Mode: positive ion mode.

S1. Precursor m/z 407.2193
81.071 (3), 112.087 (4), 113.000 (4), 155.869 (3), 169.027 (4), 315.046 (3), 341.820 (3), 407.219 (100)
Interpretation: Ion formula probably C24H32NaO4+. Collision energy 27.5.

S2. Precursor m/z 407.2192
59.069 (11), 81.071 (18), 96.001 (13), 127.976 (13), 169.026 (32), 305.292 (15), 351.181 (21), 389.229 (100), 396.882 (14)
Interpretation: Ion formula probably C24H32NaO4+. Collision energy 27.5.

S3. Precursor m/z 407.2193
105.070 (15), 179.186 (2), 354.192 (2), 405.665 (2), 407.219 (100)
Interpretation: Ion formula probably C24H32NaO4+. (p = 0.82). Collision energy 27.5.
Peak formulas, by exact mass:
- m/z 407.219 C24H32NaO4+ (precursor)
- m/z 105.070 C8H9+

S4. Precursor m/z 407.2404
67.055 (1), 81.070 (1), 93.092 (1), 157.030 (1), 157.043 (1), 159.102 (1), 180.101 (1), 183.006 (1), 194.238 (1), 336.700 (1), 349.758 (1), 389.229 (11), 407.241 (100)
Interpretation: Ion formula probably C21H36NaO6+. (p = 0.81). Collision energy 27.5.
Peak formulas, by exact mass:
- m/z 407.241 C21H36NaO6+ (precursor)
- m/z 389.229 C21H34NaO5+
- m/z 159.102 C8H15O3+
- m/z 81.070 C6H9+
- m/z 67.055 C5H7+

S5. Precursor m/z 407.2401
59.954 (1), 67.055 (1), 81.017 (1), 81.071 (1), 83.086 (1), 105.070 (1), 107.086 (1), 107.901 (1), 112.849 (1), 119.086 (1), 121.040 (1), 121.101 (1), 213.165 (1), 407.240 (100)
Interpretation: Ion formula probably C21H36NaO6+. (p = 0.64). Collision energy 27.5.
Peak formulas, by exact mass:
- m/z 407.240 C21H36NaO6+ (precursor)
- m/z 213.165 C16H21+
- m/z 121.101 C9H13+
- m/z 119.086 C9H11+
- m/z 107.086 C8H11+
- m/z 105.070 C8H9+
- m/z 83.086 C6H11+
- m/z 81.071 C6H9+
- m/z 81.017 CH5O4+
- m/z 67.055 C5H7+

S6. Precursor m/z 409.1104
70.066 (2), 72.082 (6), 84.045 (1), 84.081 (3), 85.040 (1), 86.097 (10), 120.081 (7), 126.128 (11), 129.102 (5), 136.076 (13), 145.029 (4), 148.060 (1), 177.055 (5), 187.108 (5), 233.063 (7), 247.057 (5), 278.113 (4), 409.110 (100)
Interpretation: Precursor loses C6H10O5 to 247.057. Low-mass fragments fit 136.076 C8H10NO+, 129.102 C6H13N2O+, 126.128 C8H16N+, 120.081 C8H10N+, 86.097 C5H12N+, 85.040 C3H5N2O+, 84.081 C5H10N+, 84.045 C4H6NO+, 70.066 C4H8N+. Commonly read as 136.076 (tyrosine immonium), 120.081 (phenylalanine immonium), 86.097 (leucine or isoleucine immonium), though other structures fit. Candidate ion formulas, none certain: C15H17N6O8+ 0.33. Collision energy 27.5.

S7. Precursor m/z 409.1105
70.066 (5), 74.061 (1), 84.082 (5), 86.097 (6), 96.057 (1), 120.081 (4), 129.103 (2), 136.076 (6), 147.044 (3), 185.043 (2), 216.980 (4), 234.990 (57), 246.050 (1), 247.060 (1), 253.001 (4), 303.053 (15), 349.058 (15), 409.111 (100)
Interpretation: Low-mass fragments fit 136.076 C8H10NO+, 120.081 C8H10N+, 86.097 C5H12N+. Collision energy 27.5.

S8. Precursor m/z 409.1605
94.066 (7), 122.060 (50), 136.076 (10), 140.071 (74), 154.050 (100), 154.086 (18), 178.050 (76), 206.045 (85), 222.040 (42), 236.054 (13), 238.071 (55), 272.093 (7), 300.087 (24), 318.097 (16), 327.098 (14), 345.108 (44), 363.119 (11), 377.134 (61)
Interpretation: Ion formula probably C19H25N2O8+. (p = 0.78). Collision energy 27.5.
Peak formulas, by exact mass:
- m/z 377.134 C18H21N2O7+
- m/z 363.119 C17H19N2O7+
- m/z 345.108 C17H17N2O6+
- m/z 327.098 C17H15N2O5+
- m/z 318.097 C16H16NO6+
- m/z 300.087 C16H14NO5+
- m/z 272.093 C15H14NO4+
- m/z 238.071 C11H12NO5+
- m/z 222.040 C10H8NO5+
- m/z 206.045 C10H8NO4+
- m/z 178.050 C9H8NO3+
- m/z 154.086 C8H12NO2+
- m/z 154.050 C7H8NO3+
- m/z 140.071 C7H10NO2+
- m/z 136.076 C8H10NO+
- m/z 122.060 C7H8NO+
- m/z 94.066 C6H8N+

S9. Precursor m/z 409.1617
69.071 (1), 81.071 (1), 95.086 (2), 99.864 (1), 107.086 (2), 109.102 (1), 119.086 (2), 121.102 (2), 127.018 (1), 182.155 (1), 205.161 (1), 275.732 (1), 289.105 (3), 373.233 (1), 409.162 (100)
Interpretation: Ion formula probably C22H26NaO6+. (p = 0.85). Collision energy 27.5.
Peak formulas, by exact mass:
- m/z 409.162 C22H26NaO6+ (precursor)
- m/z 289.105 C14H18NaO5+
- m/z 121.102 C9H13+
- m/z 119.086 C9H11+
- m/z 109.102 C8H13+
- m/z 107.086 C8H11+
- m/z 95.086 C7H11+
- m/z 81.071 C6H9+
- m/z 69.071 C5H9+

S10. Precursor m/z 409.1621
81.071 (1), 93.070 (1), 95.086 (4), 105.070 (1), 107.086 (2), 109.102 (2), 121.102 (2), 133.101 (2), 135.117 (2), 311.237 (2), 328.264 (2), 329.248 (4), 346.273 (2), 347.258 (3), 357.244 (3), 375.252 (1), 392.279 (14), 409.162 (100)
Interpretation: Low-mass fragments fit 135.117 C10H15+, 133.101 C10H13+, 121.102 C9H13+, 109.102 C8H13+, 107.086 C8H11+, 105.070 C8H9+, 95.086 C7H11+, 93.070 C7H9+, 81.071 C6H9+. Collision energy 27.5.

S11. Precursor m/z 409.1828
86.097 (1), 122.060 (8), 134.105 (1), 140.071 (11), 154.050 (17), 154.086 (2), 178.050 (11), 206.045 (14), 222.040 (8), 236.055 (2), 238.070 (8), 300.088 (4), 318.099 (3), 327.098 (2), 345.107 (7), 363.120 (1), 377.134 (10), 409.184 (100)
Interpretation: Low-mass fragments fit 154.086 C8H12NO2+, 154.050 C7H8NO3+, 140.071 C7H10NO2+, 122.060 C7H8NO+. Collision energy 27.5.

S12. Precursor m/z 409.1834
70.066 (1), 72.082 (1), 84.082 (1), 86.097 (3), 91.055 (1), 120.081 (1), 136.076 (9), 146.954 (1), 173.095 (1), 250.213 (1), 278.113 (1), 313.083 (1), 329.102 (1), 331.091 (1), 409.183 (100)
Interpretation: Low-mass fragments fit 136.076 C8H10NO+, 120.081 C8H10N+, 91.055 C7H7+, 86.097 C5H12N+. Commonly read as 136.076 (tyrosine immonium), 86.097 (leucine or isoleucine immonium), though other structures fit. Collision energy 27.5.

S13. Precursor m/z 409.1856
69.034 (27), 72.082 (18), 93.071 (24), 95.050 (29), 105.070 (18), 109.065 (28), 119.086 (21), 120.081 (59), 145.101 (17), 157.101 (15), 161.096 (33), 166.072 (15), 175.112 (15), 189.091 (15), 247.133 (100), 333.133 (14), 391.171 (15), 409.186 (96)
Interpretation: Precursor loses C6H10O5 to 247.133. Low-mass fragments fit 166.072 C6H8N5O+, 161.096 C11H13O+, 157.101 C12H13+, 145.101 C11H13+, 120.081 C8H10N+, 119.086 C9H11+, 109.065 C7H9O+, 105.070 C8H9+, 95.050 C6H7O+, 93.071 C7H9+. Commonly read as 120.081 (phenylalanine immonium), though other structures fit. Collision energy 27.5.

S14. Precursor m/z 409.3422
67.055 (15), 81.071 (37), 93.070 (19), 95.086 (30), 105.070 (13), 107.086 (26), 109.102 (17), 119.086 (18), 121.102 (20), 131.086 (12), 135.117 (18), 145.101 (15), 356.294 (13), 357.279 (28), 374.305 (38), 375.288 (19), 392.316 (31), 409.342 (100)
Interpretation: Ion formula probably C24H45N2O3+. (p = 0.81). Collision energy 27.5.
Peak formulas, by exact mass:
- m/z 409.342 C24H45N2O3+ (precursor)
- m/z 392.316 C24H42NO3+
- m/z 374.305 C24H40NO2+
- m/z 356.294 C24H38NO+
- m/z 145.101 C11H13+
- m/z 135.117 C10H15+
- m/z 131.086 C10H11+
- m/z 121.102 C9H13+
- m/z 119.086 C9H11+
- m/z 109.102 C8H13+
- m/z 107.086 C8H11+
- m/z 105.070 C8H9+
- m/z 95.086 C7H11+
- m/z 93.070 C7H9+
- m/z 81.071 C6H9+
- m/z 67.055 C5H7+

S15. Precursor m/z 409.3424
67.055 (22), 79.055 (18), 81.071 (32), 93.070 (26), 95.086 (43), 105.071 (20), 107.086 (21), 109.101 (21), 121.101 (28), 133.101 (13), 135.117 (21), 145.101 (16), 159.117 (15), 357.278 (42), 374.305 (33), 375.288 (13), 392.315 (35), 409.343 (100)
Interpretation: Ion formula probably C24H45N2O3+. (p = 0.81). Collision energy 27.5.
Peak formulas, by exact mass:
- m/z 409.343 C24H45N2O3+ (precursor)
- m/z 392.315 C24H42NO3+
- m/z 374.305 C24H40NO2+
- m/z 159.117 C12H15+
- m/z 145.101 C11H13+
- m/z 135.117 C10H15+
- m/z 133.101 C10H13+
- m/z 121.101 C9H13+
- m/z 109.101 C8H13+
- m/z 107.086 C8H11+
- m/z 105.071 C8H9+
- m/z 95.086 C7H11+
- m/z 93.070 C7H9+
- m/z 81.071 C6H9+
- m/z 79.055 C6H7+
- m/z 67.055 C5H7+

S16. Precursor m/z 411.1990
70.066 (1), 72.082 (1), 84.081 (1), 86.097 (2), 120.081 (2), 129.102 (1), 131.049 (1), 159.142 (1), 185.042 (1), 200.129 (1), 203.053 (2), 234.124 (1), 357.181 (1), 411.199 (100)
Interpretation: Low-mass fragments fit 129.102 C6H13N2O+, 120.081 C8H10N+, 86.097 C5H12N+, 84.081 C5H10N+. Commonly read as 120.081 (phenylalanine immonium), 86.097 (leucine or isoleucine immonium), 84.081 (lysine or pipecolate immonium), though other structures fit. Collision energy 27.5.

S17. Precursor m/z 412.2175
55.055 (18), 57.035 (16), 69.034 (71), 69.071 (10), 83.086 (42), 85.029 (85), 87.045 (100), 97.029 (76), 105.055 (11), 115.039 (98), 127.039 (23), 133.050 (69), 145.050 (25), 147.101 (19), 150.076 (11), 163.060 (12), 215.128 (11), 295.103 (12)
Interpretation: Tentatively CC(C)=CCCOC1OC(COC2OCC(O)(CO)C2O)C(O)C(O)C1O or a related isomer (C17H30O10, [M+NH4]+). Class: Fatty Acyls. (p = 0.52). Collision energy 27.5.
Peak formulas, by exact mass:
- m/z 295.103 C11H19O9+
- m/z 215.128 C11H19O4+
- m/z 163.060 C6H11O5+
- m/z 150.076 C5H12NO4+
- m/z 147.101 C7H15O3+
- m/z 145.050 C6H9O4+
- m/z 133.050 C5H9O4+
- m/z 127.039 C6H7O3+
- m/z 115.039 C5H7O3+
- m/z 105.055 C4H9O3+
- m/z 97.029 C5H5O2+
- m/z 87.045 C4H7O2+
- m/z 85.029 C4H5O2+
- m/z 83.086 C6H11+
- m/z 69.071 C5H9+
- m/z 69.034 C4H5O+
- m/z 57.035 C3H5O+
- m/z 55.055 C4H7+

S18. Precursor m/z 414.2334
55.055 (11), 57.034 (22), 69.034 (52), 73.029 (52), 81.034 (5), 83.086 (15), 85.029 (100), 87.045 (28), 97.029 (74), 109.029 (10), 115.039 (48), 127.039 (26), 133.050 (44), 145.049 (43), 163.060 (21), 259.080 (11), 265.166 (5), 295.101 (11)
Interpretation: Tentatively hexyl 6-O-pentopyranosylhexopyranoside, CCCCCCOC1OC(COC2OCC(O)C(O)C2O)C(O)C(O)C1O or a related isomer (C17H32O10, [M+NH4]+). (p = 0.61). Collision energy 27.5.
Candidates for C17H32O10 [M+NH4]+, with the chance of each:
- hexyl 6-O-pentopyranosylhexopyranoside, CCCCCCOC1OC(COC2OCC(O)C(O)C2O)C(O)C(O)C1O, p=0.61
- 1-Hexanol arabinosylglucoside, CCCCCCOC1OC(COC2OC(CO)C(O)C2O)C(O)C(O)C1O, p=0.03
- none of these, p=0.36
Peak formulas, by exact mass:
- m/z 265.166 C12H25O6+
- m/z 163.060 C6H11O5+
- m/z 145.049 C6H9O4+
- m/z 133.050 C5H9O4+
- m/z 127.039 C6H7O3+
- m/z 115.039 C5H7O3+
- m/z 109.029 C6H5O2+
- m/z 97.029 C5H5O2+
- m/z 87.045 C4H7O2+
- m/z 85.029 C4H5O2+
- m/z 83.086 C6H11+
- m/z 81.034 C5H5O+
- m/z 73.029 C3H5O2+
- m/z 69.034 C4H5O+
- m/z 57.034 C3H5O+
- m/z 55.055 C4H7+

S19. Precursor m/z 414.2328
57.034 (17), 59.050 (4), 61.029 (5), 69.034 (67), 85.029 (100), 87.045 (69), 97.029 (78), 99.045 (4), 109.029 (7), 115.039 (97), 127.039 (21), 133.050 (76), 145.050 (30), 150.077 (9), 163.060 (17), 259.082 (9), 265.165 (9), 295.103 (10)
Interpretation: Tentatively hexyl 6-O-pentopyranosylhexopyranoside, CCCCCCOC1OC(COC2OCC(O)C(O)C2O)C(O)C(O)C1O or a related isomer (C17H32O10, [M+NH4]+). Class: Fatty Acyls. (p = 0.53). Collision energy 27.5.
Candidates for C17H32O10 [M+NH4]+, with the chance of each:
- hexyl 6-O-pentopyranosylhexopyranoside, CCCCCCOC1OC(COC2OCC(O)C(O)C2O)C(O)C(O)C1O, p=0.42
- 1-Hexanol arabinosylglucoside, CCCCCCOC1OC(COC2OC(CO)C(O)C2O)C(O)C(O)C1O, p=0.09
- none of these, p=0.49
Peak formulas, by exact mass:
- m/z 265.165 C12H25O6+
- m/z 163.060 C6H11O5+
- m/z 150.077 C5H12NO4+
- m/z 145.050 C6H9O4+
- m/z 133.050 C5H9O4+
- m/z 127.039 C6H7O3+
- m/z 115.039 C5H7O3+
- m/z 109.029 C6H5O2+
- m/z 99.045 C5H7O2+
- m/z 97.029 C5H5O2+
- m/z 87.045 C4H7O2+
- m/z 85.029 C4H5O2+
- m/z 69.034 C4H5O+
- m/z 61.029 C2H5O2+
- m/z 59.050 C3H7O+
- m/z 57.034 C3H5O+

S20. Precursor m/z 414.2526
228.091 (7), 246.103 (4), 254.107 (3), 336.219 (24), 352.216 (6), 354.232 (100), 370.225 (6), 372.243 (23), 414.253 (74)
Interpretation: Precursor loses C2H2O to 372.243, C2H4O2 to 354.232. Collision energy 27.5.

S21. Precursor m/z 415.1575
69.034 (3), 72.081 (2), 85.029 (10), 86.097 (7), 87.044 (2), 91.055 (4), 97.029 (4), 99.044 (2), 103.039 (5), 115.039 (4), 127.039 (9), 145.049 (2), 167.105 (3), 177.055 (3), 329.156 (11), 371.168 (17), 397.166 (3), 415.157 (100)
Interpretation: Precursor loses CO2 to 371.168. Low-mass fragments fit 127.039 C6H7O3+, 115.039 C5H7O3+, 103.039 C4H7O3+, 99.044 C5H7O2+, 91.055 C7H7+, 87.044 C4H7O2+, 86.097 C5H12N+, 85.029 C4H5O2+, 72.081 C4H10N+. Commonly read as 91.055 (benzyl or tropylium), 86.097 (leucine or isoleucine immonium), though other structures fit. Collision energy 27.5.

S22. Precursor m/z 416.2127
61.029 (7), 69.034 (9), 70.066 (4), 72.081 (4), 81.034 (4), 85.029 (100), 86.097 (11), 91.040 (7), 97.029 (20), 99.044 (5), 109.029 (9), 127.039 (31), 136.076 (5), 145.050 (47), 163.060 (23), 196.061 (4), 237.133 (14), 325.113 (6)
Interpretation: Tentatively CCCCOC1OC(CO)C(OC2OC(CO)C(O)C(O)C2O)C(O)C1O or a related isomer (C16H30O11, [M+NH4]+). (p = 0.52). Collision energy 27.5.
Candidates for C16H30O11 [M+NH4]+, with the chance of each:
- CCCCOC1OC(CO)C(OC2OC(CO)C(O)C(O)C2O)C(O)C1O, p=0.34
- none of these, p=0.66
Peak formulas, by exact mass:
- m/z 237.133 C10H21O6+
- m/z 196.061 C9H10NO4+
- m/z 163.060 C6H11O5+
- m/z 145.050 C6H9O4+
- m/z 127.039 C6H7O3+
- m/z 109.029 C6H5O2+
- m/z 99.044 C5H7O2+
- m/z 97.029 C5H5O2+
- m/z 91.040 C3H7O3+
- m/z 85.029 C4H5O2+
- m/z 69.034 C4H5O+
- m/z 61.029 C2H5O2+

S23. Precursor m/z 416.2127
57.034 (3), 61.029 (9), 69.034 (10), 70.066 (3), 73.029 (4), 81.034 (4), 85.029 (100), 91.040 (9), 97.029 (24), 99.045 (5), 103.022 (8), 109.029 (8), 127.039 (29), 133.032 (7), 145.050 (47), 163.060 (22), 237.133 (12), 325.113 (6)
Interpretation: Tentatively CCCCOC1OC(CO)C(OC2OC(CO)C(O)C(O)C2O)C(O)C1O or a related isomer (C16H30O11, [M+NH4]+). (p = 0.52). Collision energy 27.5.
Candidates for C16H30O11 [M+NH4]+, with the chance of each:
- CCCCOC1OC(CO)C(OC2OC(CO)C(O)C(O)C2O)C(O)C1O, p=0.34
- none of these, p=0.66
Peak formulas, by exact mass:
- m/z 237.133 C10H21O6+
- m/z 163.060 C6H11O5+
- m/z 145.050 C6H9O4+
- m/z 127.039 C6H7O3+
- m/z 109.029 C6H5O2+
- m/z 99.045 C5H7O2+
- m/z 97.029 C5H5O2+
- m/z 91.040 C3H7O3+
- m/z 85.029 C4H5O2+
- m/z 73.029 C3H5O2+
- m/z 69.034 C4H5O+
- m/z 61.029 C2H5O2+

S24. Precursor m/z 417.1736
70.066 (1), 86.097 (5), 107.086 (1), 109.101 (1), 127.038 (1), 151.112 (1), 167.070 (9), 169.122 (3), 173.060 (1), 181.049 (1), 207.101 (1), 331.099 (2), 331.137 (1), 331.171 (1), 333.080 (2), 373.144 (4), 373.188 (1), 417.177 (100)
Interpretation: Low-mass fragments fit 169.122 C10H17O2+, 151.112 C10H15O+, 109.101 C8H13+, 107.086 C8H11+, 86.097 C5H12N+, 70.066 C4H8N+. Commonly read as 86.097 (leucine or isoleucine immonium), though other structures fit. Collision energy 27.5.

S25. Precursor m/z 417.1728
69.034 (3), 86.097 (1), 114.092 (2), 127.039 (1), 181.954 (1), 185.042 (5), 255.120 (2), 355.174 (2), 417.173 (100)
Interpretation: Precursor loses C6H10O5 to 255.120. Low-mass fragments fit 127.039 C6H7O3+, 114.092 C6H12NO+. Collision energy 27.5.

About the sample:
Species named by the depositors: Astragalus membranaceus
MS platform: Q Exactive
Dataset: Reference metabolome of Astragalus membranaceus, several tissues, redundant spectra removed
